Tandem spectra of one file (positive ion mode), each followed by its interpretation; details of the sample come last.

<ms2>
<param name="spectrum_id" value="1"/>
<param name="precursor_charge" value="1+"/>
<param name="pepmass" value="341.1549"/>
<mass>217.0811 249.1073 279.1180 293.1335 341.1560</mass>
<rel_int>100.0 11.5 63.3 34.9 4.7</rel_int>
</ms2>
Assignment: Tentative composition C11H22N6NaO5+. (p = 0.60). Eluted at 146 s.
Peaks: m/z 341.1560 precursor | m/z 293.1335 C10H18N6NaO3+ | m/z 279.1180 C9H16N6NaO3+ | m/z 249.1073 C8H14N6NaO2+ | m/z 217.0811 C6H11N5O4+•
Possible structures for C11H22N6O5 [M+Na]+ (probability): COCNc1nc(N(CO)COC)nc(N(CO)COC)n1: 0.35 | other: 0.65

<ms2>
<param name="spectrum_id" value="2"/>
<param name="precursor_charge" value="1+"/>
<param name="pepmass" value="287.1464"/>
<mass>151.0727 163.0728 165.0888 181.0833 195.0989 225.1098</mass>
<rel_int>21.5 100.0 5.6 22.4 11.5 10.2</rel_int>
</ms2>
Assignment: Formula: undetermined. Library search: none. Eluted at 148 s.

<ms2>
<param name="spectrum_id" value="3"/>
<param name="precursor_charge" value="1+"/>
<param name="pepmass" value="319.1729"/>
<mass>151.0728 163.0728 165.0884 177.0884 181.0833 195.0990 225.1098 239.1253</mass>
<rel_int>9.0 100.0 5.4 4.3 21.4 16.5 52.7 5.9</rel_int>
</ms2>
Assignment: [M+H]+ of C11H22N6O5; a weak lead is COCN(CO)c1nc(NCO)nc(N(COC)COC)n1 or something close to it. (p = 0.52). Eluted at 149 s.
Peaks: m/z 239.1253 C9H15N6O2+ | m/z 225.1098 C8H13N6O2+ | m/z 165.0884 C6H9N6+ | m/z 163.0728 C6H7N6+
Possible structures for C11H22N6O5 [M+H]+ (probability): COCN(CO)c1nc(NCO)nc(N(COC)COC)n1: 0.30 | COCNc1nc(N(CO)COC)nc(N(CO)COC)n1: 0.24 | other: 0.46

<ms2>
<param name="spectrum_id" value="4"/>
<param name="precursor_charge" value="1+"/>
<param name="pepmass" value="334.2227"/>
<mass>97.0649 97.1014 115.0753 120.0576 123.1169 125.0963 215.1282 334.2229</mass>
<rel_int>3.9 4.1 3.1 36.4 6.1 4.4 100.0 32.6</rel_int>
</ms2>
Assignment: Tentative composition C16H32NO6+. The call may need more than this one scan. (p = 0.77). Eluted at 152 s.
Peaks: m/z 334.2229 precursor | m/z 215.1282 C11H19O4+ | m/z 125.0963 C8H13O+ | m/z 123.1169 C9H15+ | m/z 120.0576 C8H8O+• | m/z 97.1014 C7H13+

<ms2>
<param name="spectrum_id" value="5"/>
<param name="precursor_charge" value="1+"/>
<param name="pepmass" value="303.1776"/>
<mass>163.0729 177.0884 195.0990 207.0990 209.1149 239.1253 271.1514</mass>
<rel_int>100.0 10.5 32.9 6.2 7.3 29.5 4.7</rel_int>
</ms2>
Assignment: Tentative composition C11H23N6O4+. (p = 0.69). Eluted at 152 s.
Peaks: m/z 271.1514 C10H19N6O3+ | m/z 239.1253 C9H15N6O2+ | m/z 209.1149 C8H13N6O+ | m/z 207.0990 C8H11N6O+ | m/z 163.0729 C6H7N6+

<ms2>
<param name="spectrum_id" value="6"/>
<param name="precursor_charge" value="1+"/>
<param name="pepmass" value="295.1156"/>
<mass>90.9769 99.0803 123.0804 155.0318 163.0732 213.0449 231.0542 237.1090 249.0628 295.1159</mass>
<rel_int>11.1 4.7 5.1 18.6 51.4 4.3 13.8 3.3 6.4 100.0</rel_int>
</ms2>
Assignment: Tentative composition C13H20NaO6+. (p = 0.84). Eluted at 154 s.
Peaks: m/z 295.1159 precursor | m/z 237.1090 C11H18NaO4+ | m/z 163.0732 C8H12NaO2+ | m/z 155.0318 C5H8NaO4+ | m/z 123.0804 C8H11O+ | m/z 99.0803 C6H11O+

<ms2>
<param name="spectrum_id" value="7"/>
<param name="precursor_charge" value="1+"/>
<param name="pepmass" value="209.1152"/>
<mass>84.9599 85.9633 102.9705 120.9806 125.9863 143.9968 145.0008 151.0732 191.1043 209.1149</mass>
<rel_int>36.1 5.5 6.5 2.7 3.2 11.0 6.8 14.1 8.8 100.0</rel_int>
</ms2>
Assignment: Tentative composition C10H18NaO3+. A better scan would help confirm this. Eluted at 155 s.

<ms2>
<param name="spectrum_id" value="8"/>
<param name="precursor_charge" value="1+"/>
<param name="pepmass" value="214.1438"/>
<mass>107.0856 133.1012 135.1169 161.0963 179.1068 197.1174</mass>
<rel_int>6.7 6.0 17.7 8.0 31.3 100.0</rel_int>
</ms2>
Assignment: Likely Loliolide, CC1(C)CC(O)CC2(C)OC(=O)C=C12 (C11H16O3, [M+NH4]+). (p = 0.77). Eluted at 156 s.
Peaks: m/z 197.1174 C11H17O3+ | m/z 179.1068 C11H15O2+ | m/z 161.0963 C11H13O+ | m/z 135.1169 C10H15+ | m/z 133.1012 C10H13+ | m/z 107.0856 C8H11+
Possible structures for C11H16O3 [M+NH4]+ (probability): Loliolide, CC1(C)CC(O)CC2(C)OC(=O)C=C12: 0.77 | 8-hydroxy-5,5-dimethyl-4-oxatricyclo[5.2.1.02,6]decan-3-one, CC1(C)OC(=O)C2C3CC(O)C(C3)C21: 0.07 | other: 0.16

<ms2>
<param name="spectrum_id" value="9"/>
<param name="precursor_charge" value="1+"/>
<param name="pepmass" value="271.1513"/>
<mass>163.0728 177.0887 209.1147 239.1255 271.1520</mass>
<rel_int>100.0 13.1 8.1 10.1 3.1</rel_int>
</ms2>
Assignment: Mass differences fit CH4O to 239.1255. Formula: undetermined. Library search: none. Eluted at 163 s.

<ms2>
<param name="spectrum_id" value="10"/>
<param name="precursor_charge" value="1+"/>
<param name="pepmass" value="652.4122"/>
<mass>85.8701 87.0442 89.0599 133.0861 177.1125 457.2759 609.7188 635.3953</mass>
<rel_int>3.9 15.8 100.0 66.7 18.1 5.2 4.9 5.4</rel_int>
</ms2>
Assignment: Likely HO-PEG14-OH, OCCOCCOCCOCCOCCOCCOCCOCCOCCOCCOCCOCCOCCOCCO (C28H58O15, [M+NH4]+). (p = 0.85). Eluted at 163 s.
Peaks: m/z 177.1125 C8H17O4+ | m/z 133.0861 C6H13O3+ | m/z 89.0599 C4H9O2+ | m/z 87.0442 C4H7O2+
Possible structures for C28H58O15 [M+NH4]+ (probability): HO-PEG14-OH, OCCOCCOCCOCCOCCOCCOCCOCCOCCOCCOCCOCCOCCOCCO: 0.85 | other: 0.15

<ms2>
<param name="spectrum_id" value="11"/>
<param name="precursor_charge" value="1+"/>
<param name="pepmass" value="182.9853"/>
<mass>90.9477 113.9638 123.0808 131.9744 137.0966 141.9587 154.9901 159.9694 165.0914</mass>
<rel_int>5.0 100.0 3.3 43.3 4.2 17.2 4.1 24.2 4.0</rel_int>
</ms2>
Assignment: Likely inorganic or metal-containing ion. (p = 0.80). Eluted at 164 s.

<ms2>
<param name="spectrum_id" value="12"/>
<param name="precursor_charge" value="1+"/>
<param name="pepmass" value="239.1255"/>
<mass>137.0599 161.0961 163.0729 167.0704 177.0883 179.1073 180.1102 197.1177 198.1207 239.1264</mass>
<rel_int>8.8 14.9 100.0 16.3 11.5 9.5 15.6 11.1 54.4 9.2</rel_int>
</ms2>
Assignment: Tentative composition C11H20NaO4+. A better scan would help confirm this. (p = 0.83). Eluted at 165 s.
Peaks: m/z 239.1264 precursor | m/z 197.1177 C11H17O3+ | m/z 179.1073 C11H15O2+ | m/z 177.0883 C9H14NaO2+ | m/z 163.0729 C8H12NaO2+ | m/z 161.0961 C11H13O+ | m/z 137.0599 C8H9O2+

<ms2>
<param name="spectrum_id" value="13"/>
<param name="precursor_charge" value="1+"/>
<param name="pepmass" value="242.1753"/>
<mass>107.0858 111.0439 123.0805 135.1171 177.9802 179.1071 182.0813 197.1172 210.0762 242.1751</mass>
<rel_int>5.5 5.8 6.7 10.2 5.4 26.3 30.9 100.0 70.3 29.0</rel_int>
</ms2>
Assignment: Tentative composition C13H24NO3+. (p = 0.79). Eluted at 165 s.
Peaks: m/z 242.1751 precursor | m/z 197.1172 C11H17O3+ | m/z 179.1071 C11H15O2+ | m/z 135.1171 C10H15+ | m/z 123.0805 C8H11O+ | m/z 111.0439 C6H7O2+ | m/z 107.0858 C8H11+

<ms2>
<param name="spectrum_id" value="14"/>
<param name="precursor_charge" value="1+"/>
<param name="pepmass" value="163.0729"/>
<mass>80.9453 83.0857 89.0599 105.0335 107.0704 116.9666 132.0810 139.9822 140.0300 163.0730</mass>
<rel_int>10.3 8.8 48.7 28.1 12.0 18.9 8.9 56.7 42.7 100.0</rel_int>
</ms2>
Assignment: Tentative composition C6H7N6+. May be an in-source fragment. Much of the strong signal is not assigned to this ion. Eluted at 166 s.

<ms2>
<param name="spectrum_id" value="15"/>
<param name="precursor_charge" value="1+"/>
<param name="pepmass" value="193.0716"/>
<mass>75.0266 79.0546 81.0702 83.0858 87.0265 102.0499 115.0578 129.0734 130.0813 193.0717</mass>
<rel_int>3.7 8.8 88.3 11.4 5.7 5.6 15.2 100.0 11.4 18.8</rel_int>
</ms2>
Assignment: Tentative composition C8H17OS2+. (p = 0.73). Eluted at 167 s.
Peaks: m/z 193.0717 precursor | m/z 129.0734 C7H13S+ | m/z 115.0578 C6H11S+ | m/z 87.0265 C4H7S+ | m/z 83.0858 C6H11+ | m/z 81.0702 C6H9+ | m/z 79.0546 C6H7+

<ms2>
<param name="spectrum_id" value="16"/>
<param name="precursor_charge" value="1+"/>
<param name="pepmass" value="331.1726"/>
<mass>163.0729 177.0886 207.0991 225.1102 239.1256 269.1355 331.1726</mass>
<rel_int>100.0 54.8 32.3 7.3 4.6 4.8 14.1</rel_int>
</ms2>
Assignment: Tentative composition C12H23N6O5+. (p = 0.78). Eluted at 169 s.
Peaks: m/z 331.1726 precursor | m/z 269.1355 C10H17N6O3+ | m/z 239.1256 C9H15N6O2+ | m/z 225.1102 C8H13N6O2+ | m/z 177.0886 C7H9N6+ | m/z 163.0729 C6H7N6+
Possible structures (probability): COCN(COC)c1nc(NC=O)nc(N(COC)COC)n1 as [M+H]+: 0.08 | COCN(CO)c1nc(N(CO)COC)nc(N(CO)COC)n1 as [M+H-H2O]+: 0.06 | COCN(CO)c1nc(N(CO)CO)nc(N(COC)COC)n1 as [M+H-H2O]+: 0.03 | other: 0.83

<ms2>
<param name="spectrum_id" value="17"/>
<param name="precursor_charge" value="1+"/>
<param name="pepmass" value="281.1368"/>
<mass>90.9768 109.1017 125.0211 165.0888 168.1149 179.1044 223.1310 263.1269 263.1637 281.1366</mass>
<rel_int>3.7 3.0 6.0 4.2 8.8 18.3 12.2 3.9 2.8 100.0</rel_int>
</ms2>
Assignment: Mass differences fit H2O to 263.1269. Fragments with one fitting formula: 109.1017 C8H13+. Formula: undetermined. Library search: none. Eluted at 173 s.

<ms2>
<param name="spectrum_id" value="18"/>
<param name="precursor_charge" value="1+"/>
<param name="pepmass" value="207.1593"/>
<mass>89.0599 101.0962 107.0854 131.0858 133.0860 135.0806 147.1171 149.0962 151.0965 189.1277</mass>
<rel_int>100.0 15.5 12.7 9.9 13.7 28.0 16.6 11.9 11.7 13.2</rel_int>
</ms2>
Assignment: Likely Triethylene glycol monobutyl ether, CCCCOCCOCCOCCO or a close isomer (C10H22O4, [M+H]+). (p = 0.71). Eluted at 174 s.
Peaks: m/z 151.0965 C6H15O4+ | m/z 133.0860 C6H13O3+ | m/z 107.0854 C8H11+ | m/z 101.0962 C6H13O+ | m/z 89.0599 C4H9O2+
Possible structures for C10H22O4 [M+H]+ (probability): Triethylene glycol monobutyl ether, CCCCOCCOCCOCCO: 0.26 | other: 0.74

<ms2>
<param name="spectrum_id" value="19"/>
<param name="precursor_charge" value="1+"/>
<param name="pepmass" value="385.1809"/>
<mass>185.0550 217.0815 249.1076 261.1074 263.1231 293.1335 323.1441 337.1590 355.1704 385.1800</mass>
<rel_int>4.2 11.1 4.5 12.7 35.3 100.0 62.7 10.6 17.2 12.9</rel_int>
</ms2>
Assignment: [M+Na]+ of C13H26N6O6; best candidate, uncertain: COCN(CO)c1nc(N(CO)COC)nc(N(COC)COC)n1. (p = 0.53). Eluted at 174 s.
Peaks: m/z 385.1800 precursor | m/z 355.1704 C12H24N6NaO5+ | m/z 337.1590 C12H22N6NaO4+ | m/z 323.1441 C11H20N6NaO4+ | m/z 293.1335 C10H18N6NaO3+ | m/z 217.0815 C8H13N2O5+
Possible structures for C13H26N6O6 [M+Na]+ (probability): COCN(CO)c1nc(N(CO)COC)nc(N(COC)COC)n1: 0.53 | COCN(COC)c1nc(N(CO)CO)nc(N(COC)COC)n1: 0.10 | other: 0.37

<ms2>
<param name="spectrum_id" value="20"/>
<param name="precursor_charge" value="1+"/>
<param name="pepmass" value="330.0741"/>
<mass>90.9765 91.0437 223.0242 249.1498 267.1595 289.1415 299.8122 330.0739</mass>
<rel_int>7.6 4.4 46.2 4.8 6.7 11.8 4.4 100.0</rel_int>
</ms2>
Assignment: Likely formula C18H13NO4 ([M+Na]+, ion C18H13NNaO4+). Another ion of the same compound would help confirm this. (p = 0.71). Eluted at 175 s.
Peaks: m/z 330.0739 precursor | m/z 223.0242 C11H6NNaO3+•

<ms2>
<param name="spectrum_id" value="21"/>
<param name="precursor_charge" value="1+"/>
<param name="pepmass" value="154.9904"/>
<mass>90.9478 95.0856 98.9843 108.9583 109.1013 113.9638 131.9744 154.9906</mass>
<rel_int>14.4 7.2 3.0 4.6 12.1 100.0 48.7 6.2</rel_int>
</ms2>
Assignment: Reads as iron adduct ion (FeC4H7N2O+). (p = 0.92). Eluted at 176 s.

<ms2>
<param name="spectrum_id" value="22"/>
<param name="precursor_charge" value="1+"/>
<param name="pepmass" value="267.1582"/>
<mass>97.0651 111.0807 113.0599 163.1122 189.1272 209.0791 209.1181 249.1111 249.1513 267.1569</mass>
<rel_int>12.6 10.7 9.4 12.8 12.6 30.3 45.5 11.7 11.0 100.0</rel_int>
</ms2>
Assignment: Tentative composition C15H23O4+. A better scan would help confirm this. (p = 0.61). Eluted at 178 s.
Peaks: m/z 267.1569 precursor | m/z 209.1181 C12H17O3+ | m/z 189.1272 C13H17O+ | m/z 163.1122 C11H15O+ | m/z 113.0599 C6H9O2+ | m/z 111.0807 C7H11O+ | m/z 97.0651 C6H9O+

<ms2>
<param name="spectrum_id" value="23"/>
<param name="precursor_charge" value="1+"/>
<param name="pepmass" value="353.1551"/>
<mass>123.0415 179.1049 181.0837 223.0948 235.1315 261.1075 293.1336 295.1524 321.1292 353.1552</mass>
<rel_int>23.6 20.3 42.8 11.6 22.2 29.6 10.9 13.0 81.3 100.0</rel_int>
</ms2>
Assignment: Mass differences fit CH4O to 321.1292, C2H4O2 to 293.1336. Formula: undetermined. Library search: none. Eluted at 179 s.

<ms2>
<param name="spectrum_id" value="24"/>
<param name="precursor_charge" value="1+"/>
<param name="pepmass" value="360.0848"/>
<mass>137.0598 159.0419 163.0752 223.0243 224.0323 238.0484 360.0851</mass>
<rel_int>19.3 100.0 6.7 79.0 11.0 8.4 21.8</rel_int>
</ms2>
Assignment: Formula candidates: C14H19NO8P+ (score 0.54, explains 85%); C19H13F3NO3+ (score 0.33, explains 85%); C19H15NNaO5+ (score 0.09, explains 85%). If C14H19NO8P+: fragments: 238.0484 C7H13NO6P+, 224.0323 C6H11NO6P+, 163.0752 C10H11O2+, 159.0419 C3H12O5P+, 137.0598 C8H9O2+. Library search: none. Eluted at 181 s.

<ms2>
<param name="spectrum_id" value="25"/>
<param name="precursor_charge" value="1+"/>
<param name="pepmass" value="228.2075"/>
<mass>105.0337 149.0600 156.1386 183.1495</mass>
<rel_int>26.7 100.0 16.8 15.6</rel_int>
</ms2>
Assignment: Tentative composition C12H26N3O+. A better scan would help confirm this. Much of the strong signal is not assigned to this ion. Eluted at 183 s.

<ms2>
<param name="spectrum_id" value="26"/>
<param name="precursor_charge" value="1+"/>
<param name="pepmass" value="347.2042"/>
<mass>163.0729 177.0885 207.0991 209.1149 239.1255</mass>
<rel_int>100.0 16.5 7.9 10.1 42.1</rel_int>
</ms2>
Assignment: [M+H]+ of C13H26N6O5; best candidate, uncertain: COCNc1nc(N(COC)COC)nc(N(COC)COC)n1. (p = 0.69). Eluted at 184 s.
Peaks: m/z 177.0885 C7H9N6+ | m/z 163.0729 C6H7N6+
Possible structures for C13H26N6O5 [M+H]+ (probability): COCNc1nc(N(COC)COC)nc(N(COC)COC)n1: 0.69 | other: 0.31

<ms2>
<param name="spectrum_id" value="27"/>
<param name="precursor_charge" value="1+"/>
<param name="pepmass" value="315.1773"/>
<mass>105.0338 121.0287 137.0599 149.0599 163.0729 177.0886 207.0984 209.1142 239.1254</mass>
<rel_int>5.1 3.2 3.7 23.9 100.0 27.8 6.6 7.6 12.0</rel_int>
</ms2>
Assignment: Tentative composition C12H23N6O4+. Another ion of the same compound would help confirm this. (p = 0.52). Eluted at 190 s.
Peaks: m/z 239.1254 C9H15N6O2+ | m/z 209.1142 C8H13N6O+ | m/z 163.0729 C6H7N6+ | m/z 105.0338 C7H5O+

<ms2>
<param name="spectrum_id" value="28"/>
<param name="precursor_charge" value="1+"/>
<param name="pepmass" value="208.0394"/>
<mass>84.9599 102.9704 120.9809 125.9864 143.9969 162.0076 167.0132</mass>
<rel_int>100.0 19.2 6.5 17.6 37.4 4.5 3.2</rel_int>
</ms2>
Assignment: Reads as calcium adduct ion (CaC7H10N3O2+). (p = 0.80). Eluted at 190 s.

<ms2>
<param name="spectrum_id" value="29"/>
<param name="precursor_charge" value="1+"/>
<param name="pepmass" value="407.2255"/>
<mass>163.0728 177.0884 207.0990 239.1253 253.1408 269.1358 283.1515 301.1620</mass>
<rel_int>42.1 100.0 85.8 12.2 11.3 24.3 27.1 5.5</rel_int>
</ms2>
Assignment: Likely formula C15H30N6O7 ([M+H]+, ion C15H31N6O7+). (p = 0.75). Eluted at 194 s.
Peaks: m/z 301.1620 C11H21N6O4+ | m/z 283.1515 C10H23N2O7+ | m/z 269.1358 C9H21N2O7+ | m/z 253.1408 C9H21N2O6+ | m/z 207.0990 C8H11N6O+ | m/z 177.0884 C7H9N6+ | m/z 163.0728 C6H7N6+
Possible structures for C15H30N6O7 [M+H]+ (probability): COCOCN(COC)c1nc(N(CO)COC)nc(N(COC)COC)n1: 0.49 | other: 0.51

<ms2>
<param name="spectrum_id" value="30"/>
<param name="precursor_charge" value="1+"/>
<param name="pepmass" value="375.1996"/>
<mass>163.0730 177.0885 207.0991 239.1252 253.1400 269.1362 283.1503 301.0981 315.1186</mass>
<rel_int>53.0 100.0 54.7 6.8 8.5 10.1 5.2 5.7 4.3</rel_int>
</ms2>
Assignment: Likely formula C14H26N6O6 ([M+H]+, ion C14H27N6O6+). (p = 0.76). Eluted at 194 s.
Peaks: m/z 269.1362 C10H17N6O3+ | m/z 239.1252 C9H15N6O2+ | m/z 177.0885 C7H9N6+ | m/z 163.0730 C6H7N6+
Possible structures for C14H26N6O6 [M+H]+ (probability): COCN(CO)c1nc(N(COC)COC)nc(N(COC)C(C)=O)n1: 0.12 | COCN(C=O)c1nc(N(COC)COC)nc(N(COC)COC)n1: 0.06 | other: 0.82

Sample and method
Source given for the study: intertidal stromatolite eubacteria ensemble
Instrument: Q Exactive
Study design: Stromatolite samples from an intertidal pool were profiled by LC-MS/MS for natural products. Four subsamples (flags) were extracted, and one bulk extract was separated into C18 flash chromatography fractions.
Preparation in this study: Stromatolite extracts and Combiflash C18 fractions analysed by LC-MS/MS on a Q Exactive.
Setting: intertidal pool
Study: South African Stromatolites 03/18 Scoenmakerskop
Repository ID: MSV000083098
